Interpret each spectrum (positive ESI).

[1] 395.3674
81.069 = 8; 85.100 = 3 <C6H13+>; 95.084 = 4; 105.070 = 3 <C8H9+>; 107.085 = 3 <C8H11+>; 109.100 = 3 <C8H13+>; 111.116 = 3 <C8H15+>; 131.084 = 5 <C10H11+>; 133.100 = 8; 145.101 = 18 <C11H13+>; 147.117 = 7 <C11H15+>; 157.101 = 3 <C12H13+>; 159.116 = 13 <C12H15+>; 161.132 = 4 <C12H17+>; 173.133 = 4 <C13H17+>; 187.147 = 3; 199.148 = 3 <C15H19+>; 213.163 = 3 <C16H21+>; 241.195 = 3 <C18H25+>; 255.209 = 3 <C19H27+>; 275.271 = 3; 395.367 = 100 <precursor>
Tentative composition C29H47+. (p = 0.88). Retention time: 8.4 min.
Chance of each structure: 0.19 Ikshusterol, CCC(CCC(C)C1CCC2C3C(O)C=C4CC(O)CCC4(C)C3CCC12C)C(C)C as [M+H-2H2O]+; 0.04 Stigmast-4-ene-3,6-diol, CCC(CCC(C)C1CCC2C3CC(O)C4=CC(O)CCC4(C)C3CCC12C)C(C)C as [M+H-2H2O]+; 0.04 CCC(CCC(C)C1CCC2C3C=CC4=CC=CCC4(C)C3CCC12C)C(C)C as [M+H]+; 0.73 other

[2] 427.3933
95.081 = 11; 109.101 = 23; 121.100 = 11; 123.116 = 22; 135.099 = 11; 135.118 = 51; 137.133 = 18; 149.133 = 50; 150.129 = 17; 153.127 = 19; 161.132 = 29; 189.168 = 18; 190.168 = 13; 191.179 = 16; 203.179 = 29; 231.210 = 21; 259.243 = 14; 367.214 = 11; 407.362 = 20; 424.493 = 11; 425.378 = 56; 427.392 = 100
Ion formula C30H51O+; adduct and structure open. Retention time: 8.7 min.

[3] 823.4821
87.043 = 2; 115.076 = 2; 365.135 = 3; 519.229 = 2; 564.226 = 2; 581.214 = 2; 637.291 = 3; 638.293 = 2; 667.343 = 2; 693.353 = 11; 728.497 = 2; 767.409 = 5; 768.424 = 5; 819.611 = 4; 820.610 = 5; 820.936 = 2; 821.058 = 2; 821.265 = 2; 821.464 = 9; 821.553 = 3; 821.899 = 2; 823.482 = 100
Ion formula C42H72NaO14+; adduct and structure open. A better scan would help confirm this. Retention time: 8.7 min.

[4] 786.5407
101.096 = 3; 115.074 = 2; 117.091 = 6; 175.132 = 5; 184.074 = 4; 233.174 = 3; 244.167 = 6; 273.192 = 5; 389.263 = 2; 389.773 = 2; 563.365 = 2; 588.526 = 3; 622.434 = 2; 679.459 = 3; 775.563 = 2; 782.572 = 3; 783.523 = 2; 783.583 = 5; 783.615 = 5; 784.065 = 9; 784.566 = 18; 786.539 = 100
Tentative composition C46H77NO7P+. A better scan would help confirm this. Retention time: 8.5 min.

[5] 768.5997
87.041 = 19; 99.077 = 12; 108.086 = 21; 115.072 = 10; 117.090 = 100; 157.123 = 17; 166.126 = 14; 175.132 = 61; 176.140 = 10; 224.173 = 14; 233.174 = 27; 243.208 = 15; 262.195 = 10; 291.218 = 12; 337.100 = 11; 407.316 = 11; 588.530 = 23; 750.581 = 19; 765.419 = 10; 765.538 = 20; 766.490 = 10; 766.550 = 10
Ion formula C44H82NO9+; adduct and structure open. A better scan would help confirm this. Retention time: 8.6 min.

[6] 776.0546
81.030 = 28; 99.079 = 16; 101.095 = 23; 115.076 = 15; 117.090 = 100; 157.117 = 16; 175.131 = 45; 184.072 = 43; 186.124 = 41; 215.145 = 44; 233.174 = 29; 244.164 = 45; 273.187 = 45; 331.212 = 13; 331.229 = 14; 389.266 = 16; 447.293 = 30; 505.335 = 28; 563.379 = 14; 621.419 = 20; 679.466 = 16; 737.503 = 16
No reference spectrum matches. No formula scored well. By mass alone: 115.076 C6H11O2+. Retention time: 8.5 min.

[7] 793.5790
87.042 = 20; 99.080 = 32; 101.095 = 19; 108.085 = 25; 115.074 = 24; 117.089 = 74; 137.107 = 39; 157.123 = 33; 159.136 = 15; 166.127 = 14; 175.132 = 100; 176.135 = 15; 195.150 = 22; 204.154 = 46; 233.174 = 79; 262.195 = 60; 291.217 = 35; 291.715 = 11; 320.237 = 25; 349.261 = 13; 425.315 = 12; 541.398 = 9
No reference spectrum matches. No formula scored well. By mass alone: 157.123 C9H17O2+, 137.107 C8H13N2+. Retention time: 8.8 min.

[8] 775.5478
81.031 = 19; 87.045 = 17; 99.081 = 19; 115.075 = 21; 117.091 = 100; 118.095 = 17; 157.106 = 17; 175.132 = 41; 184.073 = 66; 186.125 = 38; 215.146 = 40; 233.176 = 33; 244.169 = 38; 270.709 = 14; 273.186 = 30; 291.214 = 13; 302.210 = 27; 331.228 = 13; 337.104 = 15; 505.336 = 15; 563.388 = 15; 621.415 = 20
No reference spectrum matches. No formula scored well. By mass alone: 115.075 C6H11O2+, 99.081 C6H11O+. Retention time: 8.5 min.

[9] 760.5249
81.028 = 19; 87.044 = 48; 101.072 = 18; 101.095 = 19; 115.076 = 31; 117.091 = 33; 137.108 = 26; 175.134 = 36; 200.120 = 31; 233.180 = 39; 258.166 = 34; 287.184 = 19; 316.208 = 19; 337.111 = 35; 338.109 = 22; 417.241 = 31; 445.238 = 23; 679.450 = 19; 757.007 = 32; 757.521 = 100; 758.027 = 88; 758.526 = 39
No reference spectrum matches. No formula scored well. By mass alone: 115.076 C6H11O2+, 87.044 C4H7O2+. Retention time: 8.7 min.

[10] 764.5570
87.045 = 23 <C4H7O2+>; 99.079 = 27; 101.096 = 12 <C6H13O+>; 108.085 = 21; 115.076 = 34; 117.091 = 100 <C6H13O2+>; 137.110 = 10; 157.123 = 18 <C9H17O2+>; 166.130 = 17; 175.133 = 57 <C9H19O3+>; 176.137 = 11; 195.148 = 11; 204.153 = 29; 233.178 = 53 <C15H23NO+•>; 260.237 = 25 <C18H30N+>; 262.198 = 30; 291.215 = 26; 291.724 = 10; 337.104 = 12; 349.257 = 11; 425.311 = 17; 750.581 = 14
A weak lead: PC 36:4, C44H80NO8P, [M+H-H2O]+. A better scan would help confirm this. (p = 0.68). Retention time: 8.6 min.

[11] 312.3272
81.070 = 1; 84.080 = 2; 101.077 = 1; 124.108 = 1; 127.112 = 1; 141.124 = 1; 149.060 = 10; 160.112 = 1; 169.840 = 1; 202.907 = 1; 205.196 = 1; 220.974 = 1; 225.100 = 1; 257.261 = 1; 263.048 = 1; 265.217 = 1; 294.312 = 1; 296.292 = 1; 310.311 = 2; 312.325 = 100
Tentative composition C20H42NO+. A better scan would help confirm this. Retention time: 8.8 min.

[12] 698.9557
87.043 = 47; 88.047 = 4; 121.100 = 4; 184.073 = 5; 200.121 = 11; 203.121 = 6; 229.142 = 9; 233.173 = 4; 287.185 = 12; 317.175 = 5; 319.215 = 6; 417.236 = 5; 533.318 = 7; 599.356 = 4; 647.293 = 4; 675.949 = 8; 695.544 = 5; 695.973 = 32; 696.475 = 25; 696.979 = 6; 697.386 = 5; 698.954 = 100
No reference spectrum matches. No formula scored well. By mass alone: 121.100 C9H13+, 87.043 C4H7O2+. Retention time: 8.5 min.

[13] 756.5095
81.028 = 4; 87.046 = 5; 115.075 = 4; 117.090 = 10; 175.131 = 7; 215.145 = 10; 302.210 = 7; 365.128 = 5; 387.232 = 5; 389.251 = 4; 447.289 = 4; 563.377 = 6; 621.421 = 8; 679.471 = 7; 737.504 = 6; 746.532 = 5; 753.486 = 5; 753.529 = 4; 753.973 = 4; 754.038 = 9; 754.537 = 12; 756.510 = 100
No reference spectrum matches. No formula scored well. Retention time: 8.5 min.

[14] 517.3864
83.046 = 2 <C3H8NaO+>; 100.086 = 4; 134.102 = 2; 149.049 = 2; 149.134 = 4; 151.111 = 2 <C10H15O+>; 153.094 = 2; 159.114 = 2; 195.139 = 5; 217.119 = 3 <C12H18NaO2+>; 219.066 = 4; 233.114 = 32 <C12H18NaO3+>; 234.120 = 3; 235.129 = 18 <C12H20NaO3+>; 242.952 = 3; 276.173 = 2; 334.083 = 3; 459.390 = 3; 469.089 = 2; 515.249 = 4; 515.363 = 28; 517.387 = 100 <precursor>
Likely formula C30H54O5 ([M+Na]+, ion C30H54NaO5+). A better scan would help confirm this. (p = 0.82). Retention time: 8.8 min.

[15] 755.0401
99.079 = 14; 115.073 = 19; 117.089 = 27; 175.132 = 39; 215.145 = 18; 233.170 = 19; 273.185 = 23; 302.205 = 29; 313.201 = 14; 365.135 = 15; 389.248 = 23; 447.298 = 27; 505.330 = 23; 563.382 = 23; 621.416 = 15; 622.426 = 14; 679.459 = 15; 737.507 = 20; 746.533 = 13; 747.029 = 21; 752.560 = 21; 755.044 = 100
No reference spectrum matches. No formula scored well. Retention time: 8.4 min.

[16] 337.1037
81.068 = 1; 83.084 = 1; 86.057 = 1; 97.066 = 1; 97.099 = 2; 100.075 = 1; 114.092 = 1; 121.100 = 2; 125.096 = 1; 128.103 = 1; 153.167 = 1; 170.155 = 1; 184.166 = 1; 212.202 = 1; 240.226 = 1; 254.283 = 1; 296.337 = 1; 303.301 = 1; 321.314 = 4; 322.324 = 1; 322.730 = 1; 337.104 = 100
Tentative composition C18H18NaO5+. A better scan would help confirm this. Retention time: 8.4 min.

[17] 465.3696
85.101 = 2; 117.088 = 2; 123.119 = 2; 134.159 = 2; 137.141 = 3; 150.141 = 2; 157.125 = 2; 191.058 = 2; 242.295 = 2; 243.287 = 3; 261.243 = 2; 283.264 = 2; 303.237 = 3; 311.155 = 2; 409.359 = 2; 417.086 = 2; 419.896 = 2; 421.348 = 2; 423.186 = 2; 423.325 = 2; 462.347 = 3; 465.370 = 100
Tentative composition C30H50NaO2+. Retention time: 8.6 min.

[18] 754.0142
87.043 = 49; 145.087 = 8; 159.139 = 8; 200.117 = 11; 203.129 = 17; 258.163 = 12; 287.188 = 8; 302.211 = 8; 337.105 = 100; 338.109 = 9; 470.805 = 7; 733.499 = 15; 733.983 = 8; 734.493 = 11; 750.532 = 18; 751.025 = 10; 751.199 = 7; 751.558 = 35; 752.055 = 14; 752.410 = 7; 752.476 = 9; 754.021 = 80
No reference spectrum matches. No formula scored well. By mass alone: 145.087 C7H13O3+, 87.043 C4H7O2+. Retention time: 8.8 min.

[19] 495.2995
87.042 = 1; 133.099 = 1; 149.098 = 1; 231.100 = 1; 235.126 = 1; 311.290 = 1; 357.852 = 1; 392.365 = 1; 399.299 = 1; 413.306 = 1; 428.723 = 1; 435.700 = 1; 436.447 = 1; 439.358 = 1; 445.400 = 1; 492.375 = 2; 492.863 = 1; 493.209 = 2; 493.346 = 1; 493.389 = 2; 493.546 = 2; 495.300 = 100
Ion formula C29H45NaO3P+; adduct and structure open. Another ion of the same compound would help confirm this. Retention time: 8.3 min.

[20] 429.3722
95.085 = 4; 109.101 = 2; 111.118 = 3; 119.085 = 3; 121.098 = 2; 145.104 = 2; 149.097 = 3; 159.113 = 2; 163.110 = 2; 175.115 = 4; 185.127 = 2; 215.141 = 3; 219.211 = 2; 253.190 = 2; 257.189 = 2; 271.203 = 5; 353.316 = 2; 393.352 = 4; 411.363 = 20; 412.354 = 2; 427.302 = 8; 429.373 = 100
Ion formula C29H49O2+; adduct and structure open. Retention time: 8.5 min.

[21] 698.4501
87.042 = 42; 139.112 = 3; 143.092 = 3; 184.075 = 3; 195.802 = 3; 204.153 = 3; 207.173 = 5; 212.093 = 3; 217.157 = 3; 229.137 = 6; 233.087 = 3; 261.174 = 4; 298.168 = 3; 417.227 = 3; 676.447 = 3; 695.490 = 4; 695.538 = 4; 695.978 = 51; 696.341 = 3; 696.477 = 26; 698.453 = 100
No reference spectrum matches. No formula scored well. By mass alone: 143.092 C5H11N4O+, 139.112 C9H15O+. Retention time: 8.5 min.

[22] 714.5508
83.087 = 6; 99.081 = 8 <C6H11O+>; 175.129 = 7; 201.039 = 5 <C8H9O6+>; 233.178 = 5; 233.221 = 10; 250.245 = 10; 262.253 = 100 <C18H32N+>; 263.251 = 17; 280.261 = 6; 321.246 = 5; 504.480 = 10; 516.483 = 14; 517.478 = 6 <C38H61+>; 518.487 = 9; 534.487 = 58 <C34H64NO3+>; 535.491 = 19; 696.538 = 82 <C40H74NO8+ (loss of H2O)>; 697.541 = 34; 698.551 = 7; 711.495 = 7; 712.972 = 7
A weak lead: HexCer 34:2;O3, C40H75NO9, [M+H]+. A better scan would help confirm this. (p = 0.69). Retention time: 8.5 min.

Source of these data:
Species: Homo sapiens
Acquired on: maXis
Material: feces
Data set: Danone fermentation study
Keywords: fecal, fermentation, fermented foods
